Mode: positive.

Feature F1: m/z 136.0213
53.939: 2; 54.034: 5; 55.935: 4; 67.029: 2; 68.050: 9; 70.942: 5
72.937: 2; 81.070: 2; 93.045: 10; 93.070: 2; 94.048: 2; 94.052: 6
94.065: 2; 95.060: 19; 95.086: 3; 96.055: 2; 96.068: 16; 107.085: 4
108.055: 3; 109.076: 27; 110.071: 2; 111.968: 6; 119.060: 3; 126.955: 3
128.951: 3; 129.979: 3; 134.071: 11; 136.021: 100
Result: Ion formula probably C7H6NS+. This spectrum alone may not be enough to confirm it. Retention time: 10.7 min.

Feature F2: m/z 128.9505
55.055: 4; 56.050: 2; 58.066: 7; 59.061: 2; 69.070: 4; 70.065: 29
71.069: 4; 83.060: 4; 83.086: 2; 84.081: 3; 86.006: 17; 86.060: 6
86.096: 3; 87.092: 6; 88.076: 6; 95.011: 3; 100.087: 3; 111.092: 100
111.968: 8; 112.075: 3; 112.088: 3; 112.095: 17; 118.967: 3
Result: Formula: undetermined. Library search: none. Retention time: 10.8 min.

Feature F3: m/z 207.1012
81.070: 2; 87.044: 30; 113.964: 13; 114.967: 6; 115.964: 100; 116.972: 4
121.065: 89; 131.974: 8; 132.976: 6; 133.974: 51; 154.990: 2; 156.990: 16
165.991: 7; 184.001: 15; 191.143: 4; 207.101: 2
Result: Ion formula probably C12H15O3+. Some main peaks are unassigned, so the spectrum may be mixed. Retention time: 10.6 min.

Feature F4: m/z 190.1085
66.034: 4 "C4H4N+"; 67.030: 7 "C3H3N2+"; 74.052: 2; 76.099: 2; 80.050: 14 "C5H6N+"; 81.872: 3
83.061: 4; 107.060: 12 "C6H7N2+ loss of C3H5N3"; 108.056: 11 "C5H6N3+ loss of C4H6N2"; 110.071: 3; 111.079: 3; 121.029: 6
122.072: 7 "C6H8N3+ loss of C3H4N2"; 124.087: 9 "C6H10N3+ loss of C3H2N2"; 148.075: 5; 148.087: 28 "C8H10N3+ loss of CH2N2"; 149.023: 100; 149.082: 61 "C7H9N4+ loss of C2H3N"
150.027: 5; 150.066: 2; 150.090: 9; 163.098: 7 "C8H11N4+ loss of HCN"; 167.007: 3; 173.082: 10 "C9H9N4+ loss of NH3"
190.108: 44 "precursor"
Result: Composition C9H12N5+; not identified further. Retention time: 10.7 min.

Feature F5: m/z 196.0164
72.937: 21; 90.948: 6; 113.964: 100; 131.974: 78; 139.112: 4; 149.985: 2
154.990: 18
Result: Likely inorganic or metal-containing ion. Retention time: 10.6 min.

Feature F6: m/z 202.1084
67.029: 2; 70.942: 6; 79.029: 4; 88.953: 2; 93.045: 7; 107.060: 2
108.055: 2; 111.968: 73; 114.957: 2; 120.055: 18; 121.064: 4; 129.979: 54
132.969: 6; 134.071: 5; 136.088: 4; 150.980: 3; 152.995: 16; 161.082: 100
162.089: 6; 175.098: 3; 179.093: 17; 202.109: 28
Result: Composition C10H12N5+; not identified further. Some main peaks are unassigned, so the spectrum may be mixed. Retention time: 10.7 min.

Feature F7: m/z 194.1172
57.070: 13 "C4H9+"; 58.066: 20 "C3H8N+"; 70.942: 6; 71.940: 6; 88.076: 3 "C4H10NO+"; 89.060: 4
95.049: 10 "C6H7O+ loss of C5H9NO"; 107.049: 3 "C7H7O+ loss of C4H9NO"; 107.086: 3 "C8H11+ loss of C3H5NO2"; 109.064: 2; 109.101: 2 "C8H13+ loss of C3H3NO2"; 111.968: 31
112.966: 13; 123.080: 3 "C8H11O+ loss of C3H5NO"; 129.979: 22; 130.977: 12; 135.044: 54 "C8H7O2+ loss of C3H9N"; 135.080: 2 "C9H11O+ loss of C2H5NO"
137.096: 4 "C9H13O+ loss of C2H3NO"; 139.112: 42 "C9H15O+ loss of C2HNO"; 148.977: 4; 149.059: 6 "C9H9O2+ loss of C2H7N"; 151.112: 2; 152.994: 6
153.994: 2; 167.070: 12; 170.942: 3; 194.117: 100 "precursor"
Result: C11H16NO2+; most likely C11H15NO2 as [M+H]+. No structure assigned. Retention time: 10.6 min.
Possible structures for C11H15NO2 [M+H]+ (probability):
- 1,3-Benzodioxolylbutanamine, CCC(N)Cc1ccc2c(c1)OCO2 0.07
- CNC(C)Cc1cccc(C(=O)O)c1 (in silico) 0.05
- 4-(propylaminomethyl)benzoic acid, CCCNCc1ccc(C(=O)O)cc1 0.03
- something else 0.85

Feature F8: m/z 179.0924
55.935: 6; 56.943: 2; 68.050: 5 "C4H6N+"; 72.937: 10; 88.968: 4; 90.947: 3
95.060: 24 "C5H7N2+ loss of C3H4N2O"; 95.085: 2; 97.040: 3; 110.071: 5 "C5H8N3+ loss of C3H3NO"; 113.964: 35; 120.055: 4
124.087: 2; 128.951: 16; 131.974: 29; 136.087: 4; 137.082: 100 "C6H9N4+ loss of C2H2O"; 138.066: 3
138.085: 2; 138.102: 3; 146.961: 21; 154.990: 6; 155.974: 7; 161.082: 3
161.096: 2; 169.977: 7; 179.092: 19 "precursor"
Result: Ion formula probably C8H11N4O+. Retention time: 10.7 min.

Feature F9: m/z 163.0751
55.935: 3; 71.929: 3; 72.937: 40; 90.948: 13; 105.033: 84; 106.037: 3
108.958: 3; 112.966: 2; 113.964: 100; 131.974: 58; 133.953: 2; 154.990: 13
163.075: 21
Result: Composition C10H11O2+; not identified further. Some main peaks are unassigned, so the spectrum may be mixed. Retention time: 10.6 min.

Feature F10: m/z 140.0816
56.050: 4 "C3H6N+ loss of C3H4N2O"; 57.045: 5 "C2H5N2+ loss of C4H5NO"; 57.935: 8; 58.029: 11 "C2H4NO+ loss of C4H6N2"; 71.061: 3; 72.937: 5
82.065: 2; 95.060: 4; 97.076: 5 "C5H9N2+ loss of HNCO"; 98.071: 100 "C4H8N3+ loss of C2H2O"; 98.961: 4; 99.055: 15 "C4H7N2O+ loss of C2H3N"
99.091: 3; 113.964: 6; 116.972: 60; 122.071: 63 "C6H8N3+ loss of H2O"; 123.091: 3; 131.974: 4
140.082: 56 "precursor"
Result: C6H10N3O+; most likely C6H9N3O as [M+H]+. No structure assigned. Retention time: 10.8 min.

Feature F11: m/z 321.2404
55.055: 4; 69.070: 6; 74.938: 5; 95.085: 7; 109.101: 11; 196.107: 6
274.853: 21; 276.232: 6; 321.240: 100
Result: By mass alone: 109.101 C8H13+, 95.085 C7H11+, 69.070 C5H9+. Formula: undetermined. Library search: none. Retention time: 10.6 min.

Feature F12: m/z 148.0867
64.928: 10; 65.026: 2; 65.039: 3 "C5H5+ loss of C3H5N3"; 66.034: 10 "C4H4N+ loss of C4H6N2"; 67.029: 14 "C3H3N2+ loss of C5H7N"; 79.029: 2
80.049: 3 "C5H6N+ loss of C3H4N2"; 81.045: 3 "C4H5N2+ loss of C4H5N"; 93.033: 2; 95.060: 2; 105.045: 5 "C6H5N2+ loss of C2H5N"; 105.953: 5
106.040: 6 "C5H4N3+ loss of C3H6"; 107.060: 48 "C6H7N2+ loss of C2H3N"; 108.056: 6 "C5H6N3+ loss of C3H4"; 108.068: 12 "C6H8N2+•"; 111.044: 2; 120.055: 3 "C6H6N3+ loss of C2H4"
121.028: 15; 121.064: 2; 121.076: 4 "C7H9N2+ loss of HCN"; 122.071: 10 "C6H8N3+ loss of C2H2"; 123.964: 49; 124.968: 7
125.071: 4; 132.055: 2; 140.082: 4; 148.087: 100 "precursor"
Result: Composition C8H10N3+; not identified further. Retention time: 10.7 min.

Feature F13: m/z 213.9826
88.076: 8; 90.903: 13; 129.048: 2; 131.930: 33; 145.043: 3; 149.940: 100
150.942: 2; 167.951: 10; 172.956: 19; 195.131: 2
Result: Likely inorganic or metal-containing ion. Retention time: 10.7 min.

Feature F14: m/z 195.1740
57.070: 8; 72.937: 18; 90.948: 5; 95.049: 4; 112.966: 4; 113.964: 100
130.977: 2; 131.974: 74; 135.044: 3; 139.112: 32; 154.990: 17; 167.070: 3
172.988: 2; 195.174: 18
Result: Ion formula probably C13H23O+. This spectrum alone may not be enough to confirm it. Some main peaks are unassigned, so the spectrum may be mixed. Retention time: 10.6 min.

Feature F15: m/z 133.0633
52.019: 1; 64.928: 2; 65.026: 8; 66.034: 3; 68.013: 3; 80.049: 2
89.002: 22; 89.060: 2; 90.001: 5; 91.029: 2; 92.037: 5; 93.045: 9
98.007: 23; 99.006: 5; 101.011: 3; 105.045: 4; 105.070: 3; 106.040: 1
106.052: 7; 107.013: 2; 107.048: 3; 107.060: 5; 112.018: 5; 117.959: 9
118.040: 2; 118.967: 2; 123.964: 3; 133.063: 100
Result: Mass differences fit HCN to 106.052. By mass alone: 118.040 C6H4N3+, 106.040 C5H4N3+, 105.070 C8H9+, 105.045 C6H5N2+, 93.045 C5H5N2+, 91.029 C5H3N2+, 66.034 C4H4N+. Formula: undetermined. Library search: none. Retention time: 10.7 min.

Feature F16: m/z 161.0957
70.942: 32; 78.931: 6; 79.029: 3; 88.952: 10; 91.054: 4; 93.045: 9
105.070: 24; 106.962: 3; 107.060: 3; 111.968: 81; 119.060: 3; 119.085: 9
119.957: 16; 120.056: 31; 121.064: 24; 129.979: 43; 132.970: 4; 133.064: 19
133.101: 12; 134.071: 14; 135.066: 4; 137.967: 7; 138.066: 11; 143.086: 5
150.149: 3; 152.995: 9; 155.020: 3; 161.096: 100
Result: Ion formula probably C11H13O+. Retention time: 10.7 min.

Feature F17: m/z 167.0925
109.076: 3; 115.964: 3; 116.972: 2; 117.959: 4; 124.087: 14 "C6H10N3+ loss of HNCO"; 125.082: 100 "C5H9N4+ loss of C2H2O"
125.972: 3; 149.023: 7; 150.102: 5; 167.092: 12 "precursor"
Result: Ion formula probably C7H11N4O+. This spectrum alone may not be enough to confirm it. Retention time: 10.7 min.
Possible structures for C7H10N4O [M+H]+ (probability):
- CC(=O)Nc1nc(C)nc(C)n1 (in silico) 0.09
- CC(=O)Nc1nnc(C)c(C)n1 (in silico) 0.06
- something else 0.85

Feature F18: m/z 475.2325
57.070: 6 "C4H9+"; 63.046: 5; 66.011: 6; 78.096: 5; 81.930: 6; 87.044: 61 "C4H7O2+"
121.065: 100 "C8H9O+"; 133.085: 7 "C6H13O3+"; 207.101: 75 "C12H15O3+"; 251.045: 14; 300.251: 6; 307.107: 9
363.172: 18
Result: Ion formula probably C26H35O8+. Retention time: 10.7 min.
Possible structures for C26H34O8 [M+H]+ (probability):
- Cc1cc(CCC(=O)OCCOCCOCCOC(=O)CCc2ccc(O)c(C)c2)ccc1O 0.23
- COc1ccc(CCC(=O)OCCOCCOCCOC(=O)CCc2ccc(OC)cc2)cc1 (in silico) 0.05
- something else 0.72

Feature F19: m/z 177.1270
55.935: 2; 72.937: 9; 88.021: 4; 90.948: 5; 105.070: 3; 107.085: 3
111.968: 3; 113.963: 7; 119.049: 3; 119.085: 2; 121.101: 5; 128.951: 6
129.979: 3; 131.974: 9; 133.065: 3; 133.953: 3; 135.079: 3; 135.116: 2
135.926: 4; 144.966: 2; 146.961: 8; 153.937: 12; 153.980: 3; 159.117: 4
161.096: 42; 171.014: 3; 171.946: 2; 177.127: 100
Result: Composition C12H17O+; not identified further. Retention time: 10.6 min.

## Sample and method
Acquired on: Q Exactive
Sample: method: positive mode, C18 column, Q Exactive; run type: blank
Project: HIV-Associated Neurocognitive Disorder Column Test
